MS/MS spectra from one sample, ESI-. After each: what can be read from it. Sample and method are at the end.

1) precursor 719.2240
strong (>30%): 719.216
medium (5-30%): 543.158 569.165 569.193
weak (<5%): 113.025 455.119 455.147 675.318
Formula candidates: C38H40O12P- (89% of fragment height). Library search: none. Eluted at 6.2 min. Energy setting: 30.

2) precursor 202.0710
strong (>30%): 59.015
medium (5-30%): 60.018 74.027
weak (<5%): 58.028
The ion is C8H12NO5-. A better scan would help confirm this. The spectrum may be mixed. Eluted at 6.2 min. Energy setting: 30.

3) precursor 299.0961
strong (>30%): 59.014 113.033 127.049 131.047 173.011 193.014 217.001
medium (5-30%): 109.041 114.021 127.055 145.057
Fragments with one fitting formula: 127.055 C10H7-, 109.041 C5H5N2O-, 59.014 C2H3O2-. Formula: undetermined. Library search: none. Eluted at 6.2 min. Energy setting: 30.

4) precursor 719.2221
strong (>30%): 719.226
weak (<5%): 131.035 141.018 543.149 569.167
Best ion formula, uncertain: C27H43O22-. A better scan would help confirm this. Eluted at 6.1 min. Energy setting: 30.

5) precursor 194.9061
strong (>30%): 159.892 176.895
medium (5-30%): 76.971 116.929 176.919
Likely inorganic or metal-containing ion. Estimated probability 0.80. The spectrum may be mixed. Eluted at 6.2 min. Energy setting: 30.

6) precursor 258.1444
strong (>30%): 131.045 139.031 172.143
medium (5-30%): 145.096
Best ion formula, uncertain: C11H20N3O4-. A better scan would help confirm this. Eluted at 6.3 min. Energy setting: 30.

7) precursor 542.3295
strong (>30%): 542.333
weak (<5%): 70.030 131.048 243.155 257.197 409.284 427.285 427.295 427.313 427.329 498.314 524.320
Precursor loses H2O to 524.320. Fragments with one fitting formula: 70.030 C3H4NO-. Formula: undetermined. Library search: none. Eluted at 6.4 min. Energy setting: 30.

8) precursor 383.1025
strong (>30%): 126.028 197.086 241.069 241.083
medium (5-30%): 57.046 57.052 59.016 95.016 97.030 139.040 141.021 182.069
Formula candidates: C15H19N4O6S- (89% of fragment height). If right, neutral C15H20N4O6S, [M-H]-. Under C15H19N4O6S-: peaks explained: 241.083 C10H13N2O5-, 139.040 C7H7O3-, 97.030 C5H5O2-, 95.016 C2H7O2S-, 57.046 C2H5N2-. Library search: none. Eluted at 6.2 min. Energy setting: 30.

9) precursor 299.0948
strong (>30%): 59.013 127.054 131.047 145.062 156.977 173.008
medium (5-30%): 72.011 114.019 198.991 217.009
Fragments with one fitting formula: 59.013 C2H3O2-. Formula: undetermined. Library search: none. The spectrum may be mixed. Eluted at 6.1 min. Energy setting: 30.

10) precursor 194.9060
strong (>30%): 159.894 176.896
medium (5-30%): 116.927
Likely inorganic or metal-containing ion. Estimated probability 0.80. Eluted at 6.4 min. Energy setting: 30.

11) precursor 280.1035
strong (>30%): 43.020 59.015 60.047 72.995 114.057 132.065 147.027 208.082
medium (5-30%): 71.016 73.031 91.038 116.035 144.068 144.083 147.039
Fragments with one fitting formula: 116.035 C4H6NO3-, 114.057 C5H8NO2-. Formula: undetermined. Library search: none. Eluted at 6.4 min. Energy setting: 30.

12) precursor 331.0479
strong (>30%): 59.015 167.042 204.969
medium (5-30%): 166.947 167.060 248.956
Fragments with one fitting formula: 59.015 C2H3O2-. Formula candidates: C7H16N4O7PS- (86% of fragment height). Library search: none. Eluted at 6.1 min. Energy setting: 30.

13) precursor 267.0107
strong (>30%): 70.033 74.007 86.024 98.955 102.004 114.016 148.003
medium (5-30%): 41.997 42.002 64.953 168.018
The ion is C7H11N2O5S2-. A better scan would help confirm this. Eluted at 6.2 min. Energy setting: 30.

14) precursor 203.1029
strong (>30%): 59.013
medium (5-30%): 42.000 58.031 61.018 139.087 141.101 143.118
Best ion formula, uncertain: C8H15N2O4-. Estimated probability 0.68. Eluted at 6.2 min. Energy setting: 30.
Possible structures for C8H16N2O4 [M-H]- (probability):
N(6)-acetyl-N(6)-hydroxy-lysine, CC(=O)N(O)CCCCC(N)C(=O)O, p=0.25
something else, p=0.75
Peak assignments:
139.087 C7H11N2O- (loss of CH2O2 + H2O)
59.013 C2H3O2- (loss of C6H12N2O2)
58.031 C2H4NO- (loss of C6H11NO3)

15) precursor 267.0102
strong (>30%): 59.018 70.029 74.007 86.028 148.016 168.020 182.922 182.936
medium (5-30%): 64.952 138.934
The ion is C7H11N2O5S2-. A better scan would help confirm this. Eluted at 6.2 min. Energy setting: 30.

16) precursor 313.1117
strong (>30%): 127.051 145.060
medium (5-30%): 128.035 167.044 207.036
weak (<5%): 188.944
Fragments with one fitting formula: 128.035 C5H6NO3-, 127.051 C5H7N2O2-. Formula: undetermined. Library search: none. Eluted at 6.2 min. Energy setting: 30.

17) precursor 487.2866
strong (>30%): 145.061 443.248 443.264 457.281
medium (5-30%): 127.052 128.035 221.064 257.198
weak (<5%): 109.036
Fragments with one fitting formula: 145.061 C5H9N2O3-, 128.035 C5H6NO3-. Formula: undetermined. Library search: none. The spectrum may be mixed. Eluted at 6.4 min. Energy setting: 30.

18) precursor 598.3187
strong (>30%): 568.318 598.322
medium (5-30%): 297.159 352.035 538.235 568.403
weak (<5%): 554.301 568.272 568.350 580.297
Formula candidates: C37H44NO6- (65% of fragment height). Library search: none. Eluted at 6.4 min. Energy setting: 30.

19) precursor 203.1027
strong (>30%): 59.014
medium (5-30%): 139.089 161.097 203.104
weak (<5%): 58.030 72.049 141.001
Best ion formula, uncertain: C8H15N2O4-. Estimated probability 0.68. The spectrum may be mixed. Eluted at 6.1 min. Energy setting: 30.
Possible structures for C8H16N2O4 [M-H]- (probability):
N(6)-acetyl-N(6)-hydroxy-lysine, CC(=O)N(O)CCCCC(N)C(=O)O, p=0.25
something else, p=0.75
Peak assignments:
203.104 C8H15N2O4- (precursor)
139.089 C7H11N2O- (loss of CH2O2 + H2O)
59.014 C2H3O2- (loss of C6H12N2O2)
58.030 C2H4NO- (loss of C6H11NO3)

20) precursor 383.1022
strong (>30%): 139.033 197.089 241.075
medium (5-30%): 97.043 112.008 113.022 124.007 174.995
Formula candidates: C15H19N4O6S- (89% of fragment height). If right, neutral C15H20N4O6S, [M-H]-. Under C15H19N4O6S-: fragments: 197.089 C4H13N4O5-, 139.033 C6H7N2S-, 124.007 C2H6NO3S-, 112.008 CH6NO3S-. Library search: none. Eluted at 6.1 min. Energy setting: 30.

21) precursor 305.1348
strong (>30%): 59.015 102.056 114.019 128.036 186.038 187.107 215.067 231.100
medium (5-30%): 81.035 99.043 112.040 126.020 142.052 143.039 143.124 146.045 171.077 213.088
Best ion formula, uncertain: C12H21N2O7-. This ion alone may not settle the call. Estimated probability 0.70. Eluted at 6.7 min. Energy setting: 30.
Peak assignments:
215.067 C8H11N2O5- (loss of C4H10O2)
213.088 C9H13N2O4- (loss of C3H8O3)
171.077 C7H11N2O3- (loss of C5H10O4)
128.036 C5H6NO3- (loss of C7H15NO4)
126.020 C5H4NO3- (loss of C7H17NO4)
114.019 C4H4NO3- (loss of C8H17NO4)
112.040 C5H6NO2- (loss of C7H15NO5)
102.056 C4H8NO2-
81.035 C5H5O-
59.015 C2H3O2-

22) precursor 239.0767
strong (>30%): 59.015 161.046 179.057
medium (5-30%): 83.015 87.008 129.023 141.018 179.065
The ion is C8H15O8-. Eluted at 6.3 min. Energy setting: 30.

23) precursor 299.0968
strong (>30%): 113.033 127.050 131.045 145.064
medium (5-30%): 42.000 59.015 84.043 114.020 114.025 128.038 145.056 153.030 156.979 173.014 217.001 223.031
Fragments with one fitting formula: 114.020 C4H4NO3-. Formula: undetermined. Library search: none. Eluted at 6.2 min. Energy setting: 30.

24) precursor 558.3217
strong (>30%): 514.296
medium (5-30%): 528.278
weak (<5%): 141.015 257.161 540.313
Best ion formula, uncertain: C24H44N7O8-. Eluted at 6.6 min. Energy setting: 30.

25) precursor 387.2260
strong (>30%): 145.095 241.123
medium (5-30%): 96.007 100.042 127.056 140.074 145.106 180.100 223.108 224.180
Fragments with one fitting formula: 127.056 C10H7-. Formula: undetermined. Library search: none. Eluted at 6.5 min. Energy setting: 30.

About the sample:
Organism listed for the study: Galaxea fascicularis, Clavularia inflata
Mass spectrometer: ABI Sciex 6600 TripleTOF
Preparation in this study: Frozen holobiont ground, extracted with methanol/acetonitrile/water (2:2:1), dried, reconstituted in acetonitrile/water; HILIC (BEH Amide) LC-MS/MS on TripleTOF 6600, IDA, positive and negative modes.
Run details: treatment: control (27 °C); method: HILIC, negative mode; material: whole coral holobiont; time: 72 h
Data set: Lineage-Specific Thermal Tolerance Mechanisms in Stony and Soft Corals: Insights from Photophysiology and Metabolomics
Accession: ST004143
